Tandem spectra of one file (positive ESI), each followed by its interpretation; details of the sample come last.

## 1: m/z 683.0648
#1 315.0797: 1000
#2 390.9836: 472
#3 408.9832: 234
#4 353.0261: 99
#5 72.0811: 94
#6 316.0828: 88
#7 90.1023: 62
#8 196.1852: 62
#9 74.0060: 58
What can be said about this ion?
Small ions: 90.1023 C3H12N3+, 72.0811 C4H10N+. Formula: undetermined. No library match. Elutes at 0.4 min.

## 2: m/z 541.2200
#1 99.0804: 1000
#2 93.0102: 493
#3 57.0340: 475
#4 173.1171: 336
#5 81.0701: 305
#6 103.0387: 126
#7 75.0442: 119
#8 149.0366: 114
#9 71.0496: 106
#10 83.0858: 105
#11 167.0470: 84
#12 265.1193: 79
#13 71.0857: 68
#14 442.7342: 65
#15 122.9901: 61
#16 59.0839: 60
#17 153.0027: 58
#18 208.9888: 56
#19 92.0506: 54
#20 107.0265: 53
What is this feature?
Small ions: 173.1171 C9H17O3+, 103.0387 C4H7O3+, 99.0804 C6H11O+, 83.0858 C6H11+, 81.0701 C6H9+, 75.0442 C3H7O2+, 71.0857 C5H11+, 71.0496 C4H7O+, 57.0340 C3H5O+. Candidate ion formulas, none certain: C26H38O10P+, score 0.35. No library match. Elutes at 3.5 min.

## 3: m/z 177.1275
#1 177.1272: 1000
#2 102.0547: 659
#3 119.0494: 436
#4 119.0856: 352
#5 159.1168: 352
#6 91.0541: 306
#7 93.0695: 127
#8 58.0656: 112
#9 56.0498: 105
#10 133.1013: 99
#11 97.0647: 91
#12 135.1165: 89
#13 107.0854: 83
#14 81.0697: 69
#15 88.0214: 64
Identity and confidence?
Composition C12H17O+; not identified further. Elutes at 4.1 min.
Assigned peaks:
  81.0697 C6H9+ loss of C6H8O
  91.0541 C7H7+ loss of C5H10O
  93.0695 C7H9+ loss of C5H8O
  97.0647 C6H9O+ loss of C6H8
  107.0854 C8H11+ loss of C4H6O
  119.0494 C8H7O+ loss of C4H10
  119.0856 C9H11+ loss of C3H6O
  133.1013 C10H13+ loss of C2H4O
  135.1165 C10H15+ loss of C2H2O
  159.1168 C12H15+ loss of H2O
  177.1272 precursor

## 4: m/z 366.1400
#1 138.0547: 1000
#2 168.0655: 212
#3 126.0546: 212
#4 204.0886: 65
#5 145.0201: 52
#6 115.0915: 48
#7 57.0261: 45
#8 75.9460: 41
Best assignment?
Tentatively Gal.beta.1-4GlcNAc, CC(=O)NC1C(O)OC(CO)C(OC2OC(CO)C(O)C(O)C2O)C1O or a related isomer (C14H25NO11, [M+H-H2O]+). Likely class: Organooxygen compounds. Elutes at 4.6 min.
Structure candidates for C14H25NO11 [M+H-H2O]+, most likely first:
  Gal.beta.1-4GlcNAc, CC(=O)NC1C(O)OC(CO)C(OC2OC(CO)C(O)C(O)C2O)C1O (0.65)
  Glycan Lacto-N-biose, CC(=O)NC1C(O)OC(CO)C(O)C1OC1OC(CO)C(O)C(O)C1O (0.06)
  other (0.29)
Assigned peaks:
  126.0546 C6H8NO2+
  138.0547 C7H8NO2+
  168.0655 C8H10NO3+ loss of C6H14O7

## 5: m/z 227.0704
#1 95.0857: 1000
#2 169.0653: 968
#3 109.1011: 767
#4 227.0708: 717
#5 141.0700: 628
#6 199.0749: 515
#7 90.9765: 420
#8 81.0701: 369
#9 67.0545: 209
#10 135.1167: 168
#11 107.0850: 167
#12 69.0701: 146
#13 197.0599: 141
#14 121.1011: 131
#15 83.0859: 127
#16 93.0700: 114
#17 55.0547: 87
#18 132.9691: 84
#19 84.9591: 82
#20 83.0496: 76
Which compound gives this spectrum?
Tentative composition C14H11O3+. Elutes at 5.8 min.

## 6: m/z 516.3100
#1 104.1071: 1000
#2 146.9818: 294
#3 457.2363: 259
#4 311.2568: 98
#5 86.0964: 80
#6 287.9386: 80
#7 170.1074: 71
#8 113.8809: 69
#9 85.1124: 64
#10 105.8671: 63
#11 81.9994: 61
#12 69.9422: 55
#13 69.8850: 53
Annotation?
Neutral losses: C3H9N to 457.2363. Small ions: 104.1071 C5H14NO+, 86.0964 C5H12N+. Formula: undetermined. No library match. Elutes at 5.8 min.

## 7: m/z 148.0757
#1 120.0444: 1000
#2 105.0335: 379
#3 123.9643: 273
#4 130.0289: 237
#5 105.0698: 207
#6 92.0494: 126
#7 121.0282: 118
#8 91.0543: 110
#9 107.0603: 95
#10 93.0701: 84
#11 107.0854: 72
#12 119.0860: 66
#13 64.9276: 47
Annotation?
Ion C9H10NO+, likely [M+H]+ of C9H9NO; structure open. Elutes at 5.9 min.
Structure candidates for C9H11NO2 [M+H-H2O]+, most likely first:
  benzocaine, CCOC(=O)c1ccc(N)cc1 (0.13)
  other (0.87)
Assigned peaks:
  91.0543 C7H7+ loss of C2H3NO
  92.0494 C6H6N+ loss of C3H4O
  93.0701 C7H9+ loss of C2HNO
  105.0335 C7H5O+ loss of C2H5N
  105.0698 C8H9+ loss of HNCO
  120.0444 C7H6NO+ loss of C2H4

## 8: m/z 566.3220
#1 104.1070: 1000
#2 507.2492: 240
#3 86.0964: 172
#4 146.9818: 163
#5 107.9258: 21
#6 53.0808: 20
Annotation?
Tentatively the lipid LPC 20:4 (C28H50NO7P, [M+Na]+). Elutes at 6.0 min.
Assigned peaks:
  86.0964 C5H12N+
  104.1070 C5H14NO+
  146.9818 C2H5NaO4P+
  507.2492 C25H41NaO7P+ loss of C3H9N

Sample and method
Species: Homo sapiens
Mass spectrometer: Q Exactive
Preparation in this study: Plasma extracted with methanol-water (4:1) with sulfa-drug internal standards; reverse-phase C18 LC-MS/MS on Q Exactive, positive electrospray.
This injection: sampling clock time: 17:20; method: C18 positive mode Q Exactive; time: Visit2; extract: methanol-water (4:1); clinical group: sleep deprivation; material: blood plasma
Title: ONR Primary - Human-Plasma
